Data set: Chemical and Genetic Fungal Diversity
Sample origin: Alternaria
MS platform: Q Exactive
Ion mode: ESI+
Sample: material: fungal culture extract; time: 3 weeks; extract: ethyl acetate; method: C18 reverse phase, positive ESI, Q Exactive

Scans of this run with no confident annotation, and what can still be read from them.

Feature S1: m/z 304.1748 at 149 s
72.0808 6 C4H10N+
81.0335 9 C5H5O+
113.0597 100 C6H9O2+
121.0648 9 C8H9O+
163.0726 11
181.0836 6
183.1015 6 C10H15O3+
225.1093 7
244.0603 14
272.0554 7
Interpretation: Best ion formula, uncertain: C14H26NO6+. Class: Carboxylic acids and derivatives.

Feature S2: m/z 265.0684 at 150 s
102.0914 8
123.0440 21 C7H7O2+
139.0391 9 C7H7O3+
165.0546 53 C9H9O3+
168.0780 11 C9H12O3+•
183.0652 100 C9H11O4+
203.1067 8
205.0472 23 C9H10NaO4+
223.0947 22
265.0687 45 precursor
Interpretation: Ion C11H14NaO6+, likely [M+Na]+ of C11H14O6; structure open. This scan alone may not settle the call.

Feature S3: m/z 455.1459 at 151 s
116.1070 24 C6H14NO+
171.0562 7
281.0930 8 C11H18N2NaO3S+
299.1035 19
301.1189 25
339.1344 4 C14H24N2NaO4S+
393.1450 5 C17H26N2NaO5S+
411.1560 14 C17H28N2NaO6S+
437.1274 5
455.1457 100 precursor
Interpretation: Ion C18H28N2NaO8S+, likely [M+Na]+ of C18H28N2O8S; structure open.
